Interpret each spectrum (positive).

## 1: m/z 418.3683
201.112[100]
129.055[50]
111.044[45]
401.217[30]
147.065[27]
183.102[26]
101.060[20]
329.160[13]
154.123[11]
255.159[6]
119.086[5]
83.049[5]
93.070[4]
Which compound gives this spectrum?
Ion formula C27H48NO2+; adduct and structure open. This ion alone may not settle the call. Much of the strong signal is not assigned to this ion. Elutes at 693 s.

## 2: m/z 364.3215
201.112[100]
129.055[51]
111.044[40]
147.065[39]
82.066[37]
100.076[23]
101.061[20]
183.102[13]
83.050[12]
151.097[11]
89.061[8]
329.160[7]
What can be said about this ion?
Ion formula C23H42NO2+; adduct and structure open. This scan alone may not settle the call. Much of the strong signal is not assigned to this ion. Elutes at 696 s.

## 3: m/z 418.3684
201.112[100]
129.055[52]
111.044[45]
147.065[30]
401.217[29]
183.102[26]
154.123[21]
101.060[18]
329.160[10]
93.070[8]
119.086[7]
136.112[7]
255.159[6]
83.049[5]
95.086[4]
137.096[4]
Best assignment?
Ion formula C27H48NO2+; adduct and structure open. This ion alone may not settle the call. Much of the strong signal is not assigned to this ion. Elutes at 699 s.

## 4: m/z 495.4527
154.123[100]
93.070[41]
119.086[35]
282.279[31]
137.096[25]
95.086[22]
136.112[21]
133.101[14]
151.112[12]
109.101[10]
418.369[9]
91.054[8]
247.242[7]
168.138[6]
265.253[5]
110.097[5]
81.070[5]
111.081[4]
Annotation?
Tentative composition C30H59N2O3+. This ion alone may not settle the call. Confidence 0.79. Elutes at 702 s.
Annotated peaks: 418.369 C27H48NO2+ (C3H11NO lost) | 282.279 C18H36NO+ | 265.253 C18H33O+ | 247.242 C18H31+ | 168.138 C10H18NO+ | 154.123 C9H16NO+ | 151.112 C10H15O+ | 137.096 C9H13O+ | 136.112 C9H14N+ | 119.086 C9H11+ | 111.081 C7H11O+ | 110.097 C7H12N+ | 109.101 C8H13+ | 95.086 C7H11+ | 93.070 C7H9+ | 91.054 C7H7+ | 81.070 C6H9+

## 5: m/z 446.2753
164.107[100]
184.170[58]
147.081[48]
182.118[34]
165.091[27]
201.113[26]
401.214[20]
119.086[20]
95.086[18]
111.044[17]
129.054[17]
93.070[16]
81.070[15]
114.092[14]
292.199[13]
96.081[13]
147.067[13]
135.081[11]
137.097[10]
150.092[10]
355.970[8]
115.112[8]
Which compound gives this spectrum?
Tentative composition C22H40NO8+. This scan alone may not settle the call. Confidence 0.71. Elutes at 703 s.
Annotated peaks: 201.113 C10H17O4+ | 184.170 C11H22NO+ | 182.118 C10H16NO2+ | 165.091 C10H13O2+ | 164.107 C10H14NO+ | 150.092 C9H12NO+ | 147.081 C10H11O+ | 137.097 C9H13O+ | 135.081 C9H11O+ | 129.054 C6H9O3+ | 119.086 C9H11+ | 115.112 C7H15O+ | 111.044 C6H7O2+ | 95.086 C7H11+ | 93.070 C7H9+ | 81.070 C6H9+

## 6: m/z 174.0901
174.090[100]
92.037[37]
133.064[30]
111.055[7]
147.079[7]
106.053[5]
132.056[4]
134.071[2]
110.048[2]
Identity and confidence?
Mass differences fit HCN to 147.079. Fragments with one fitting formula: 134.071 C7H8N3+, 132.056 C7H6N3+. Elutes at 704 s.

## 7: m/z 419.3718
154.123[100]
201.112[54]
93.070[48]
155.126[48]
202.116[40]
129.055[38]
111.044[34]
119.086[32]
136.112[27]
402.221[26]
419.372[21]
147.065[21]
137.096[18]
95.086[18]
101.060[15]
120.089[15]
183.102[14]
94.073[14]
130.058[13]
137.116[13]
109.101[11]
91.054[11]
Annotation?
Fragments with one fitting formula: 154.123 C9H16NO+, 147.065 C6H11O4+, 137.096 C9H13O+, 136.112 C9H14N+, 129.055 C6H9O3+, 119.086 C9H11+, 111.044 C6H7O2+, 109.101 C8H13+, 101.060 C5H9O2+, 95.086 C7H11+, 93.070 C7H9+, 91.054 C7H7+. Elutes at 704 s.

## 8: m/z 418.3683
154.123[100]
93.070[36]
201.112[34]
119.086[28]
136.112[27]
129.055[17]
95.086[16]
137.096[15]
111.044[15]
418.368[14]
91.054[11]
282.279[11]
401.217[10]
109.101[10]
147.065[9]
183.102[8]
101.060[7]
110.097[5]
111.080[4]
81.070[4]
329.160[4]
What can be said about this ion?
Tentative composition C27H48NO2+. Confidence 0.60. Elutes at 705 s.
Annotated peaks: 418.368 precursor | 282.279 C18H36NO+ | 154.123 C9H16NO+ | 137.096 C9H13O+ | 136.112 C9H14N+ | 119.086 C9H11+ | 111.080 C7H11O+ | 111.044 C6H7O2+ | 110.097 C7H12N+ | 109.101 C8H13+ | 101.060 C5H9O2+ | 95.086 C7H11+ | 93.070 C7H9+ | 91.054 C7H7+ | 81.070 C6H9+

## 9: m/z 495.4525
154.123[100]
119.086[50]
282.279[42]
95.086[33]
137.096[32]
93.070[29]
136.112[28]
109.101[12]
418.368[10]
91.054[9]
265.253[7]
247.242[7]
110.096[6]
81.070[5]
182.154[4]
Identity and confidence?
Tentative composition C30H59N2O3+. This ion alone may not settle the call. Confidence 0.87. Elutes at 708 s.
Annotated peaks: 418.368 C27H48NO2+ (C3H11NO lost) | 282.279 C18H36NO+ | 265.253 C18H33O+ | 247.242 C18H31+ | 182.154 C11H20NO+ | 154.123 C9H16NO+ | 137.096 C9H13O+ | 136.112 C9H14N+ | 119.086 C9H11+ | 110.096 C7H12N+ | 109.101 C8H13+ | 95.086 C7H11+ | 93.070 C7H9+ | 91.054 C7H7+ | 81.070 C6H9+

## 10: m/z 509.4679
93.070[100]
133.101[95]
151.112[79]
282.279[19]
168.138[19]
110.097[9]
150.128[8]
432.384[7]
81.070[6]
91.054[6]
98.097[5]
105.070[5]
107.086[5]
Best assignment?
Tentative composition C31H61N2O3+. This ion alone may not settle the call. Confidence 0.87. Elutes at 709 s.
Annotated peaks: 432.384 C28H50NO2+ (C3H11NO lost) | 282.279 C18H36NO+ | 168.138 C10H18NO+ | 151.112 C10H15O+ | 150.128 C10H16N+ | 110.097 C7H12N+ | 107.086 C8H11+ | 105.070 C8H9+ | 98.097 C6H12N+ | 93.070 C7H9+ | 91.054 C7H7+ | 81.070 C6H9+

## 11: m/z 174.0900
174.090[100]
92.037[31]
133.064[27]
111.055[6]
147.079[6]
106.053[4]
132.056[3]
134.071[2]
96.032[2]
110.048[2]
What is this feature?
Mass differences fit HCN to 147.079. Fragments with one fitting formula: 134.071 C7H8N3+, 132.056 C7H6N3+. Elutes at 710 s.

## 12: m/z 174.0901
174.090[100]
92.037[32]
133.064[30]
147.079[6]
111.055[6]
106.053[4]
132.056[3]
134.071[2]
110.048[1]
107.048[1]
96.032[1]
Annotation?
Mass differences fit HCN to 147.079. Fragments with one fitting formula: 134.071 C7H8N3+, 132.056 C7H6N3+. Elutes at 716 s.

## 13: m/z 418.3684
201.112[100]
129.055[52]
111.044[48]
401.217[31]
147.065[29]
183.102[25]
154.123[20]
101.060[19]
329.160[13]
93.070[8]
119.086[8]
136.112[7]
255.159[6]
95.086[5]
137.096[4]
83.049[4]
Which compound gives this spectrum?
Ion formula C27H48NO2+; adduct and structure open. This scan alone may not settle the call. Much of the strong signal is not assigned to this ion. Elutes at 718 s.

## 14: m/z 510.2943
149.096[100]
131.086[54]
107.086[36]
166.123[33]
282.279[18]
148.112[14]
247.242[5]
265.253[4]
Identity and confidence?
Fragments with one fitting formula: 166.123 C10H16NO+, 149.096 C10H13O+, 148.112 C10H14N+, 131.086 C10H11+, 107.086 C8H11+. Elutes at 723 s.

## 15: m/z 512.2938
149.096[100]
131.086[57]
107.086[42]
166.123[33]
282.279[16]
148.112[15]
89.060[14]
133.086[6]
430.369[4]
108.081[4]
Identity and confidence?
Fragments with one fitting formula: 166.123 C10H16NO+, 149.096 C10H13O+, 148.112 C10H14N+, 131.086 C10H11+, 107.086 C8H11+, 89.060 C4H9O2+. Elutes at 723 s.

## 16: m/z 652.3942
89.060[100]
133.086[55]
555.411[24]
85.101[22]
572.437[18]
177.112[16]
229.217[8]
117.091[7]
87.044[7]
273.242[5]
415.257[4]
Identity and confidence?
Mass differences fit SO3 to 572.437. Fragments with one fitting formula: 117.091 C6H13O2+, 89.060 C4H9O2+, 87.044 C4H7O2+, 85.101 C6H13+. Possible markers: 89.060 (polyethylene glycol unit). Elutes at 725 s.

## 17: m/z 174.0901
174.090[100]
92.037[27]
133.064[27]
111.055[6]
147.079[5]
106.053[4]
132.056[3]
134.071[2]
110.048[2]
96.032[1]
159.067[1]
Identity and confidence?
Mass differences fit HCN to 147.079. Fragments with one fitting formula: 134.071 C7H8N3+, 132.056 C7H6N3+. Elutes at 728 s.

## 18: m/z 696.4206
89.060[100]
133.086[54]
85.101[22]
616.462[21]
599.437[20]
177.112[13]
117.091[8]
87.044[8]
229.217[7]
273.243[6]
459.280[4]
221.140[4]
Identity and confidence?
Fragments with one fitting formula: 117.091 C6H13O2+, 89.060 C4H9O2+, 87.044 C4H7O2+, 85.101 C6H13+. Possible markers: 89.060 (polyethylene glycol unit). Elutes at 730 s.

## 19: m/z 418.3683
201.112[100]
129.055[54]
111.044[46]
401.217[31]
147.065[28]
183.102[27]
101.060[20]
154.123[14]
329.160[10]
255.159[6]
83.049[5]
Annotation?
Ion formula C27H48NO2+; adduct and structure open. This scan alone may not settle the call. Much of the strong signal is not assigned to this ion. Elutes at 730 s.

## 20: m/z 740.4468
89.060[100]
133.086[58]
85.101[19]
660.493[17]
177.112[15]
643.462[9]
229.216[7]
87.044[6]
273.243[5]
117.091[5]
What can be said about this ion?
Fragments with one fitting formula: 89.060 C4H9O2+, 87.044 C4H7O2+, 85.101 C6H13+. Possible markers: 89.060 (polyethylene glycol unit). Elutes at 732 s.

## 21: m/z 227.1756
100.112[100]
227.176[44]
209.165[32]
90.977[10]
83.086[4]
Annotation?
Tentatively 1,8-diazacyclotetradecane-2,7-dione, O=C1CCCCC(=O)NCCCCCCN1 (C12H22N2O2, [M+H]+). Confidence 0.65. Elutes at 733 s.
Structure candidates for C12H22N2O2 [M+H]+, most likely first: 1,8-diazacyclotetradecane-2,7-dione, O=C1CCCCC(=O)NCCCCCCN1 65% | something else 35%
Annotated peaks: 227.176 precursor | 209.165 C12H21N2O+ (H2O lost) | 100.112 C6H14N+ | 83.086 C6H11+

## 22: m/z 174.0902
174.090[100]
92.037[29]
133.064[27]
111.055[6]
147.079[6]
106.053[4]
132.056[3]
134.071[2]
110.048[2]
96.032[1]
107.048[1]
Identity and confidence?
Mass differences fit HCN to 147.079. Fragments with one fitting formula: 134.071 C7H8N3+, 132.056 C7H6N3+. Elutes at 735 s.

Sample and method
Source given for the study: environmental samples
MS platform: Q Exactive
Study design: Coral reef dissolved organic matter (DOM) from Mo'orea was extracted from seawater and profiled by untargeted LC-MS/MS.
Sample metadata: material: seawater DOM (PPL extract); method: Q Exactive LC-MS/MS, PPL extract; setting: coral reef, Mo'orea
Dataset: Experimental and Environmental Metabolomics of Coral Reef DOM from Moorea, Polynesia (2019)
